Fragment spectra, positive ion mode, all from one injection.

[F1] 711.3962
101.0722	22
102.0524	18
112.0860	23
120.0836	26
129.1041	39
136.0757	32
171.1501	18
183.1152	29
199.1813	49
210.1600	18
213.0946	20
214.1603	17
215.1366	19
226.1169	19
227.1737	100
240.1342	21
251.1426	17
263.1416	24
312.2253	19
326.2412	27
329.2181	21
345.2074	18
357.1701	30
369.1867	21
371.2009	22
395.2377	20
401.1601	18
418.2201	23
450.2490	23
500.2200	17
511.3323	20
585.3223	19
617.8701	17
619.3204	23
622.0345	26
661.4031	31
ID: Fragments with one fitting formula: 129.1041 C6H13N2O+, 101.0722 C4H9N2O+. Elutes at 5.5 min.

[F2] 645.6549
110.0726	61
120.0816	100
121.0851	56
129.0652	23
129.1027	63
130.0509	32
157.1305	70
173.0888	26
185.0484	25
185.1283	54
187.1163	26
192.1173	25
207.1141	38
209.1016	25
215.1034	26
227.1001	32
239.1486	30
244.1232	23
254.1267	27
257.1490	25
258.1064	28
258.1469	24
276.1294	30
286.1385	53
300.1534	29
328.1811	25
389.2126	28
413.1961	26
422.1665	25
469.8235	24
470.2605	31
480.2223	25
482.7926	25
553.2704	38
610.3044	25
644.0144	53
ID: Fragments with one fitting formula: 130.0509 C5H8NO3+, 120.0816 C8H10N+. Elutes at 4.9 min.

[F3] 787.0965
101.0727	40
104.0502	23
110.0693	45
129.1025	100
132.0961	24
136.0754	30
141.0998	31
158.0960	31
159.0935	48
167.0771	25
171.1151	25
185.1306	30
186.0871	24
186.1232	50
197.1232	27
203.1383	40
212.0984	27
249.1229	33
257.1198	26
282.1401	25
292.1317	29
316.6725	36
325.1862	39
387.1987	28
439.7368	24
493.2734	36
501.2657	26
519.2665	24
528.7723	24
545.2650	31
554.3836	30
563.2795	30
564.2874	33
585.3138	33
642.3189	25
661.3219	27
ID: Fragments with one fitting formula: 104.0502 C7H6N+, 101.0727 C4H9N2O+. Elutes at 5.5 min.

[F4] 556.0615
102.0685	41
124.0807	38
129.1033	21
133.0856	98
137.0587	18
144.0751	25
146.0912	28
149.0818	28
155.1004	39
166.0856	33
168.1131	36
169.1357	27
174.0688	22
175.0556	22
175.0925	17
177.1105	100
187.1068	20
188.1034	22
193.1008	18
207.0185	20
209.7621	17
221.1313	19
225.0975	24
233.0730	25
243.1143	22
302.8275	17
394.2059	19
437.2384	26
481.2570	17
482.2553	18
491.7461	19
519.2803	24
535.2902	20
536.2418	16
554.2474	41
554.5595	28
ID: Tentative composition C22H18Cl2F6N3O3+. (p = 0.84). Elutes at 5.8 min.
Chance of each structure for C22H17Cl2F6N3O3 [M+H]+: Fluralaner, Cc1cc(C2=NOC(c3cc(Cl)cc(Cl)c3)(C(F)(F)F)C2)ccc1C(=O)NCC(O)=NCC(F)(F)F: 0.30; something else: 0.70
Peaks: 225.0975: C9H16ClF2N2+; 188.1034: C7H14N3O3+; 187.1068: C6H14F3N2O+; 169.1357: C9H17N2O+; 168.1131: C8H14N3O+; 166.0856: C7H11F3N+; 155.1004: C5H13F2N2O+; 144.0751: C3H9F3N3+; 137.0587: C6H8F3+; 129.1033: C6H13N2O+

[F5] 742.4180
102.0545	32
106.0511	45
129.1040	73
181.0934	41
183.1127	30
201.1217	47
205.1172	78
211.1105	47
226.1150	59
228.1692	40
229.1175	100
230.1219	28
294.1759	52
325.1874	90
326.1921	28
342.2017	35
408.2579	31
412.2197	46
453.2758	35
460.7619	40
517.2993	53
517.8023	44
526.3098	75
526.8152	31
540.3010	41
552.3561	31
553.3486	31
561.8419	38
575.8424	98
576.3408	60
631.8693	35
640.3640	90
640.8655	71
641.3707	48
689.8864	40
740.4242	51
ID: Fragments with one fitting formula: 129.1040 C6H13N2O+, 106.0511 C3H8NO3+, 102.0545 C4H8NO2+. Elutes at 4.2 min.

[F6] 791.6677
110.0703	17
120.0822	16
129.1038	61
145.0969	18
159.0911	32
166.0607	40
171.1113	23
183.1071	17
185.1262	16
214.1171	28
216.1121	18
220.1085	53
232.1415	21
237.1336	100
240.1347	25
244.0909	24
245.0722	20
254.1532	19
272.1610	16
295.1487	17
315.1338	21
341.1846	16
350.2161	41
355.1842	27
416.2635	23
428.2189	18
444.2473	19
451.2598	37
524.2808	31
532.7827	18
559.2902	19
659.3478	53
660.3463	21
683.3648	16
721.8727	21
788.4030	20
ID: Fragments with one fitting formula: 145.0969 C6H13N2O2+, 129.1038 C6H13N2O+, 120.0822 C8H10N+. Elutes at 5.1 min.

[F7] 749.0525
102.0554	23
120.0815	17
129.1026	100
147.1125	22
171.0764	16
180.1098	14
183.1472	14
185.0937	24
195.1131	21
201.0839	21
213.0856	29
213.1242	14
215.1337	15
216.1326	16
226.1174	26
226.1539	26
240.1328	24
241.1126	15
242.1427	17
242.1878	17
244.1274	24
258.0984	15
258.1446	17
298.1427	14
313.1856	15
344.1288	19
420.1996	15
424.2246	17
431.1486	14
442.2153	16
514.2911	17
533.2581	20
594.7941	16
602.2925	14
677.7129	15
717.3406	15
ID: Fragments with one fitting formula: 147.1125 C6H15N2O2+, 120.0815 C8H10N+, 102.0554 C4H8NO2+. Elutes at 4.0 min.

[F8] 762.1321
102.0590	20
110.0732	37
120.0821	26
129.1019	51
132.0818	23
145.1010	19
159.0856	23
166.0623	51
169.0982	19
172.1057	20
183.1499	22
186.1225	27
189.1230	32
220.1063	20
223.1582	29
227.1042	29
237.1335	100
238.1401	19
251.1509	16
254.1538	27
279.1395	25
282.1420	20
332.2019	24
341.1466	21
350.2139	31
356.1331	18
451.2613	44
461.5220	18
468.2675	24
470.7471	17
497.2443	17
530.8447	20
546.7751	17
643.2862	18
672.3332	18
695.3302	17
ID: Fragments with one fitting formula: 132.0818 C9H10N+, 120.0821 C8H10N+. Elutes at 5.2 min.

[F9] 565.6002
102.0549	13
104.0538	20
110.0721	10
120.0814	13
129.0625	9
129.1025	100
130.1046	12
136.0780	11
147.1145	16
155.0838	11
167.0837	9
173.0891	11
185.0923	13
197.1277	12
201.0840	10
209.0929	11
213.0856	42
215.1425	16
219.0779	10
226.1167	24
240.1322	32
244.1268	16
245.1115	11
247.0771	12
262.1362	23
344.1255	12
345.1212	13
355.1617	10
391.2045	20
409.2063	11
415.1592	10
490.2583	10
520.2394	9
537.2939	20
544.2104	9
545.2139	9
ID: Fragments with one fitting formula: 120.0814 C8H10N+, 102.0549 C4H8NO2+. Elutes at 3.9 min.

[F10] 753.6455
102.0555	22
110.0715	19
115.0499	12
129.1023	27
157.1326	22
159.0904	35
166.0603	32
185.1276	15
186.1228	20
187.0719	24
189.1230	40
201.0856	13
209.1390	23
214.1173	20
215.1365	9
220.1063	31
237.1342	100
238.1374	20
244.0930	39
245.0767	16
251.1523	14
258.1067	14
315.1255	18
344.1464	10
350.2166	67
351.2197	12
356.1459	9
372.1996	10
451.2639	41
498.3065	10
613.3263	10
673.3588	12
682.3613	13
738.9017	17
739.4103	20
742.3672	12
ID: Fragments with one fitting formula: 115.0499 C4H7N2O2+, 102.0555 C4H8NO2+. Elutes at 5.3 min.

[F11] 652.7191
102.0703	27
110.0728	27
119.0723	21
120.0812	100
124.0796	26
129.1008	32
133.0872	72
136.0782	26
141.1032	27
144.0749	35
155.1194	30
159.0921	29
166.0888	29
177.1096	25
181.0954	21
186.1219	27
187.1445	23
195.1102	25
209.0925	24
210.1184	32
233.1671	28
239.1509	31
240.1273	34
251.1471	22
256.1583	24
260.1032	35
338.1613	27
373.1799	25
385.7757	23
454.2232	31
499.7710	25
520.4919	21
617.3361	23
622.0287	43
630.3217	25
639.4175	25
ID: Fragments with one fitting formula: 159.0921 C10H11N2+, 155.1194 C8H15N2O+, 133.0872 C6H13O3+, 120.0812 C8H10N+. Elutes at 5.7 min.

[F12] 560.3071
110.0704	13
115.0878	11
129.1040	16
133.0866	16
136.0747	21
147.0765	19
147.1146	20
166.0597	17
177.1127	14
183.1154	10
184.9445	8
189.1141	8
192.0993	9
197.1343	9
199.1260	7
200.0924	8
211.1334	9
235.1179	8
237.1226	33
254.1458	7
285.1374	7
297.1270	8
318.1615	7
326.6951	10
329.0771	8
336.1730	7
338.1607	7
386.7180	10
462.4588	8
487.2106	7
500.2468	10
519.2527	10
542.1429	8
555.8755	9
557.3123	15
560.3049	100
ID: Fragments with one fitting formula: 147.0765 C5H11N2O3+, 129.1040 C6H13N2O+, 115.0878 C5H11N2O+. Elutes at 4.9 min.

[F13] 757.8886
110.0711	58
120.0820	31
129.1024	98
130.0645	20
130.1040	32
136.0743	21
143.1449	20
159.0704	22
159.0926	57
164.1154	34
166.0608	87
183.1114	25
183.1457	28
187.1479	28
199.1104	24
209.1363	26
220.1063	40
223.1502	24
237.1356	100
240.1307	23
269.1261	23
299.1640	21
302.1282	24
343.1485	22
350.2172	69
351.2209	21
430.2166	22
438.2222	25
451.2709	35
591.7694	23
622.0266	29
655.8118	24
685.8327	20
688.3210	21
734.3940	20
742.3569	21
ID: Fragments with one fitting formula: 143.1449 C9H19O+, 120.0820 C8H10N+. Elutes at 5.2 min.

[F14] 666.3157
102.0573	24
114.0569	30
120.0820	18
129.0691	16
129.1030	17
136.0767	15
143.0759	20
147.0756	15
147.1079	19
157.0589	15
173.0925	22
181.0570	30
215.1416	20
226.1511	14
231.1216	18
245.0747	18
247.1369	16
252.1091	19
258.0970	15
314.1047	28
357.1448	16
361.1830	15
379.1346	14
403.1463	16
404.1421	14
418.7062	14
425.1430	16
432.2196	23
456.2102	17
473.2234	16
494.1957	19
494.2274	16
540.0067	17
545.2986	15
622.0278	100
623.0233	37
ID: Fragments with one fitting formula: 120.0820 C8H10N+. Elutes at 4.1 min.

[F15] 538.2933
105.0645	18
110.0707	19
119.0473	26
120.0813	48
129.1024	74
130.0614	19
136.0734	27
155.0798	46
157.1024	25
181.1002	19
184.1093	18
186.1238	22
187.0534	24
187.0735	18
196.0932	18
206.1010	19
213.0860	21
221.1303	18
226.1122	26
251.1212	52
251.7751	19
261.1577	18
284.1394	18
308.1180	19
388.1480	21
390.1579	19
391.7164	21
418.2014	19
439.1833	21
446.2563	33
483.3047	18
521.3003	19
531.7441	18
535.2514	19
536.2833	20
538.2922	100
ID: Fragments with one fitting formula: 157.1024 C12H13+, 120.0813 C8H10N+. Elutes at 4.8 min.

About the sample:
Organism or sample type: Homo sapiens
Mass spectrometer: maXis
Study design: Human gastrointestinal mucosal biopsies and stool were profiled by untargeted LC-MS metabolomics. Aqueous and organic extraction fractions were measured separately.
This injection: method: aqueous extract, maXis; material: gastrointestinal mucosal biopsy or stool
Dataset: Human dataset
Keywords: Human, Gastrointestinal tract
Repository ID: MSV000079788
